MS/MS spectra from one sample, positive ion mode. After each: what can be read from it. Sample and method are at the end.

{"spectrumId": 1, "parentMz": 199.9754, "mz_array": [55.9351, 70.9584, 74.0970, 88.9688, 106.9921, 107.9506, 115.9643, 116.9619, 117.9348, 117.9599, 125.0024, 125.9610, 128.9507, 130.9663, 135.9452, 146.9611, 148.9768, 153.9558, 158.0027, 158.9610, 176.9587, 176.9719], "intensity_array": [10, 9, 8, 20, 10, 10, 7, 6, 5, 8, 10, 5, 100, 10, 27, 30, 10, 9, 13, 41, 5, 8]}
Likely inorganic or metal-containing ion. tR 15.0 min.

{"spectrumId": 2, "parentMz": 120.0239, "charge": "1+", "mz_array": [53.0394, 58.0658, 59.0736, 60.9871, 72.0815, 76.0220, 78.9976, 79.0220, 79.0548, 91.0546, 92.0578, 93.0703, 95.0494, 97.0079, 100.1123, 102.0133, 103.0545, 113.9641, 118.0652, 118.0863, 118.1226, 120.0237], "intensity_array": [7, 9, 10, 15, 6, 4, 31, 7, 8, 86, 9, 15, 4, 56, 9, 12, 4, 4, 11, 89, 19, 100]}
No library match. No formula scored well. Losses from the precursor: H2O to 102.0133. tR 15.1 min.

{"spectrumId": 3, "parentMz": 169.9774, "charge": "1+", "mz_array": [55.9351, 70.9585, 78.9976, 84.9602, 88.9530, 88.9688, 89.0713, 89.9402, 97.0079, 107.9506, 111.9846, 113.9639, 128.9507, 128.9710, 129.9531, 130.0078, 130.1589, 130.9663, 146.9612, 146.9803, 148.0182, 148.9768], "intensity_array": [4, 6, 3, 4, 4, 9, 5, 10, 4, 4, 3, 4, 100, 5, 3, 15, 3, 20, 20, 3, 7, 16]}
Reads as iron adduct ion (FeC4H6N2O2+). tR 15.2 min.

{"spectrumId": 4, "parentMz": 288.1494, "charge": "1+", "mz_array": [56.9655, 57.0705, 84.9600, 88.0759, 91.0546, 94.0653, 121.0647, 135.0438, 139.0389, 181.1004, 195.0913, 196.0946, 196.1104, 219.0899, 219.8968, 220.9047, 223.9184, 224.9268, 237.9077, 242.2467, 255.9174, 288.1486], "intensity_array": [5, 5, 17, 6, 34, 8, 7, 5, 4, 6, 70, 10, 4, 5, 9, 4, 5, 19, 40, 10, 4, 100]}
Likely formula C19H17N3 ([M+H]+, ion C19H18N3+). tR 15.2 min.
Candidates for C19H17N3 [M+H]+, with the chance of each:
C.I. Basic Red 9, N=C1C=CC(=C(c2ccc(N)cc2)c2ccc(N)cc2)C=C1 36%
N=C1C=CC(=C(c2cccc(N)c2)c2cccc(N)c2)C=C1 9%
Triphenylguanidine, c1ccc(N=C(Nc2ccccc2)Nc2ccccc2)cc1 5%
other 50%
Peak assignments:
57.0705 C4H9+
91.0546 C7H7+
94.0653 C6H8N+
181.1004 C14H13+
195.0913 C13H11N2+ (C6H7N lost)
288.1486 C19H18N3+ precursor

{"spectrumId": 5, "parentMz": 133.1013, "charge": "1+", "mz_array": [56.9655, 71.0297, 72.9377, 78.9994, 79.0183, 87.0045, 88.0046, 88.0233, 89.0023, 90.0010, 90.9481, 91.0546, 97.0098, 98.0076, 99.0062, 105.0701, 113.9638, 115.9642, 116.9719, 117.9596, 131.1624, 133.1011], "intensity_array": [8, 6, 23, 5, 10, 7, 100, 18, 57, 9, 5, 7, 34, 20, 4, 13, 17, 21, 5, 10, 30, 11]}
Best ion formula, uncertain: C10H13+. The call may need more than this one scan. Some main peaks are unassigned, so the spectrum may be mixed. tR 15.1 min.

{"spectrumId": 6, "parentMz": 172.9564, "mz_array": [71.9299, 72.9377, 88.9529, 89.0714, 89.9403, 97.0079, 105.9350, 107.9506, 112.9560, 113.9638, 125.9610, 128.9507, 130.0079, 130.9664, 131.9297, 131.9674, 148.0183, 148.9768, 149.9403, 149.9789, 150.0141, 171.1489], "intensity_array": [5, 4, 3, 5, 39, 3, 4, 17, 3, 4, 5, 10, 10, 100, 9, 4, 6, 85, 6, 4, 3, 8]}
Likely inorganic or metal-containing ion. tR 14.9 min.

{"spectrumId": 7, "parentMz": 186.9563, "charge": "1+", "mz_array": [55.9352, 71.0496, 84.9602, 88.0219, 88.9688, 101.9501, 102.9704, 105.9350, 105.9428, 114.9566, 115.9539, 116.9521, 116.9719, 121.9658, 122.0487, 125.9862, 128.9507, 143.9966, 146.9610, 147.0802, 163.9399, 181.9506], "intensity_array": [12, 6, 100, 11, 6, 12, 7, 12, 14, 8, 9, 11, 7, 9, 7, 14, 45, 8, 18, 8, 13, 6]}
Likely inorganic or metal-containing ion. tR 15.2 min.

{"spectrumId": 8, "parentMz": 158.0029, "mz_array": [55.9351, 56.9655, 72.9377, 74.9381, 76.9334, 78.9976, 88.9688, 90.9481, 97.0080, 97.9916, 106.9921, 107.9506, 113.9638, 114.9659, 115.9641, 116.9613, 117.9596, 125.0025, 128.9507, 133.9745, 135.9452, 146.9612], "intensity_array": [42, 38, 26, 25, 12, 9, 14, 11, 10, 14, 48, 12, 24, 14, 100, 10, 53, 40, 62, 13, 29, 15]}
Likely inorganic or metal-containing ion. tR 14.9 min.

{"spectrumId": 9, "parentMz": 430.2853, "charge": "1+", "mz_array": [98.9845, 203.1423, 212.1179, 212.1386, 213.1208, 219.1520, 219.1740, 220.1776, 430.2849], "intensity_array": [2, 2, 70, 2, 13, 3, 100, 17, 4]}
Best ion formula, uncertain: C28H36N3O+. tR 14.9 min.
Candidates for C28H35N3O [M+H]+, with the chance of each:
CC(C)(C)c1cc(CNC(=Nc2ccccc2)Nc2ccccc2)cc(C(C)(C)C)c1O (in silico) 13%
other 87%
Peak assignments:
212.1179 C13H14N3+
219.1740 C15H23O+
430.2849 C28H36N3O+ precursor

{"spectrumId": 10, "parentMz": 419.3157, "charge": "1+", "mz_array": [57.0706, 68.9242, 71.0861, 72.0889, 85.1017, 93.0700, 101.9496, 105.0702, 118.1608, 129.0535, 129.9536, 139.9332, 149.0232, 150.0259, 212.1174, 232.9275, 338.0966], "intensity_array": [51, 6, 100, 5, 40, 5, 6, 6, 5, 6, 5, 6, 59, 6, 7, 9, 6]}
Likely formula C26H42O4 ([M+H]+, ion C26H43O4+). tR 15.0 min.
Candidates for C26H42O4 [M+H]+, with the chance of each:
Diisononyl phthalate, CC(C)CCCCCCOC(=O)c1ccccc1C(=O)OCCCCCCC(C)C 30%
Bis(3,5,5-trimethylhexyl) phthalate, CC(CCOC(=O)c1ccccc1C(=O)OCCC(C)CC(C)(C)C)CC(C)(C)C 5%
bis(2,4-dimethylheptyl) benzene-1,2-dicarboxylate, CCCC(C)CC(C)COC(=O)c1ccccc1C(=O)OCC(C)CC(C)CCC 3%
other 62%
Peak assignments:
57.0706 C4H9+
71.0861 C5H11+
85.1017 C6H13+
93.0700 C7H9+
105.0702 C8H9+
149.0232 C8H5O3+

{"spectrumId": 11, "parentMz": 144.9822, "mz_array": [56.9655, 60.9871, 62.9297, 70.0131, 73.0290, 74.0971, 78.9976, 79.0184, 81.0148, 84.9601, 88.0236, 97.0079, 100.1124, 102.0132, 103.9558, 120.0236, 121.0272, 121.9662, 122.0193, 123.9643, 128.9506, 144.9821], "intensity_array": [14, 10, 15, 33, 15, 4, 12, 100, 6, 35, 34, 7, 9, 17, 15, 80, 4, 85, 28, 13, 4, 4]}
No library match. No formula scored well. Losses from the precursor: C2H4O2 to 84.9601. tR 15.1 min.

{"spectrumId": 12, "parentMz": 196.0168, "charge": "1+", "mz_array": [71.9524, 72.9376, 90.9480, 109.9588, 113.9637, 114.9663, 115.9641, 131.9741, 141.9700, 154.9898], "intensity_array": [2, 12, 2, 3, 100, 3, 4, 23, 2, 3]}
Likely inorganic or metal-containing ion. tR 14.9 min.

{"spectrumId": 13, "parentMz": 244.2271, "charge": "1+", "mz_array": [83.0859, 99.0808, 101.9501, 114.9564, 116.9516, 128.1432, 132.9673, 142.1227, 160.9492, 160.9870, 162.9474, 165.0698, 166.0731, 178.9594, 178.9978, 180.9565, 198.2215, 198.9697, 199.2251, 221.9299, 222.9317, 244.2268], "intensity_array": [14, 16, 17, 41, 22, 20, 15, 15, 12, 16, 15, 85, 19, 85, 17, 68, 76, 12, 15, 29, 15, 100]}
Likely formula C14H29NO2 ([M+H]+, ion C14H30NO2+). Some main peaks are unassigned, so the spectrum may be mixed. tR 15.0 min.

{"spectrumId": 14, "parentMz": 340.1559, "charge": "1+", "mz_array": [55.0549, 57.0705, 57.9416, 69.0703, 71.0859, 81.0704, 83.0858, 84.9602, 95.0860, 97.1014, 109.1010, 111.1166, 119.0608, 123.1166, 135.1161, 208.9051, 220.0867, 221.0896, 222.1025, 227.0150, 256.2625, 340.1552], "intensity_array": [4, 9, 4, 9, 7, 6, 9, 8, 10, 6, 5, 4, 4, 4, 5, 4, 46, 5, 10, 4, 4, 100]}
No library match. No formula scored well. Fragments with one fitting formula: 123.1166 C9H15+, 119.0608 C7H7N2+, 111.1166 C8H15+, 109.1010 C8H13+, 97.1014 C7H13+, 95.0860 C7H11+, 83.0858 C6H11+, 81.0704 C6H9+, 71.0859 C5H11+, 69.0703 C5H9+. tR 15.2 min.

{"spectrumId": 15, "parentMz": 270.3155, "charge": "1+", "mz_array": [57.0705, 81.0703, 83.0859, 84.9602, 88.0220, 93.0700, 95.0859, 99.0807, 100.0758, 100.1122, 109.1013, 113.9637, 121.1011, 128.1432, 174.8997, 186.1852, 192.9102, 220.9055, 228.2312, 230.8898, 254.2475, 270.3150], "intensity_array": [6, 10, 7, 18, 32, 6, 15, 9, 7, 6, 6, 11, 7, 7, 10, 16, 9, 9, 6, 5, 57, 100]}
Best ion formula, uncertain: C18H40N+. Some main peaks are unassigned, so the spectrum may be mixed. tR 15.3 min.

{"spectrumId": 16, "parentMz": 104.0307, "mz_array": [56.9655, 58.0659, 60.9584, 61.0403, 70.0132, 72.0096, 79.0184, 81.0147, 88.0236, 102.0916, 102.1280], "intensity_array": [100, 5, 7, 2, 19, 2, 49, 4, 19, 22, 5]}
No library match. No formula scored well. tR 15.1 min.

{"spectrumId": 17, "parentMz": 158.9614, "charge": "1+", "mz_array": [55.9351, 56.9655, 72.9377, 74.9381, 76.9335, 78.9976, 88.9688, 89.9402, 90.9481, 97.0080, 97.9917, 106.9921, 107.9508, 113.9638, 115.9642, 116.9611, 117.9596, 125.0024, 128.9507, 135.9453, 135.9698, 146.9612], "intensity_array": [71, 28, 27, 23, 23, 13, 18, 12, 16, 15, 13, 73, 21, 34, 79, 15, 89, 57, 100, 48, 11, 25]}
Likely inorganic or metal-containing ion. tR 15.1 min.

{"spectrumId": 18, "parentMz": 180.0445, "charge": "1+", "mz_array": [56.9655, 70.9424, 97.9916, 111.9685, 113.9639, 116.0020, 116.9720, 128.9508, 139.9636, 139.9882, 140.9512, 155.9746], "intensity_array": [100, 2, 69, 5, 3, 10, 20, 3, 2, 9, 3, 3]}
Reads as calcium adduct ion (CaC6H10N3O+). tR 15.2 min.

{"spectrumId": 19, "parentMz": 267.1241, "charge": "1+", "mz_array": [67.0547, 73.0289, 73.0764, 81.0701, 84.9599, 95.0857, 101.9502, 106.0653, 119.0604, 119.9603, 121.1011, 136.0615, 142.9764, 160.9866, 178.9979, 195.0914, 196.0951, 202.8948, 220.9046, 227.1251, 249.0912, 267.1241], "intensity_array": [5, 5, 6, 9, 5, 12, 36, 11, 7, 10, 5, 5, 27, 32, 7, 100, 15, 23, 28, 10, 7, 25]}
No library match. No formula scored well. Fragments with one fitting formula: 121.1011 C9H13+, 119.0604 C7H7N2+, 106.0653 C7H8N+, 95.0857 C7H11+, 81.0701 C6H9+, 73.0764 C3H9N2+, 73.0289 C3H5O2+, 67.0547 C5H7+. tR 15.1 min.

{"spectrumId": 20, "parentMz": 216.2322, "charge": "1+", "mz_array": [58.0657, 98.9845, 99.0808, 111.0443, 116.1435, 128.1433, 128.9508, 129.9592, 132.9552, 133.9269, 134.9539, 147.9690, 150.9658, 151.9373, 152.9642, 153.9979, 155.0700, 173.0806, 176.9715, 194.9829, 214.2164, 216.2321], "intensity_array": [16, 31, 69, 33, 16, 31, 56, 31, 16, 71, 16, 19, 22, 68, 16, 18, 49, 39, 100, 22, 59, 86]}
Best ion formula, uncertain: C13H30NO+. The call may need more than this one scan. Some main peaks are unassigned, so the spectrum may be mixed. tR 15.2 min.

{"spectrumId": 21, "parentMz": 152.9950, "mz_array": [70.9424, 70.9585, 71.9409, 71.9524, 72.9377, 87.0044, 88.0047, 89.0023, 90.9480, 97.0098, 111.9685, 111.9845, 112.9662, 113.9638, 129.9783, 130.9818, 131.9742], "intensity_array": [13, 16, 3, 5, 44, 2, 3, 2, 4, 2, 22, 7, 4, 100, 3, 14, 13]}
Likely inorganic or metal-containing ion. tR 15.0 min.

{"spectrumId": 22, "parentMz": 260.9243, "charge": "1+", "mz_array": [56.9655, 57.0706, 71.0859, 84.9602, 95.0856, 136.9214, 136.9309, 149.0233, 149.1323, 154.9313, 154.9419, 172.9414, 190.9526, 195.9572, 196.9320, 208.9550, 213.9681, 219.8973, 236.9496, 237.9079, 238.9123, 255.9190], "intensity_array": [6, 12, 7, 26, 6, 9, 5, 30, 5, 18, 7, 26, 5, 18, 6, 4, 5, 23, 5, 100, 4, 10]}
Likely inorganic or metal-containing ion. tR 15.2 min.

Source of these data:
Sample origin: Nelumbo nucifera
MS platform: Q Exactive
Study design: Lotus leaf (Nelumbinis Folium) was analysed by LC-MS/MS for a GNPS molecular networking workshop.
Material: leaf
Method: Q Exactive
Title: Workshop molecular network
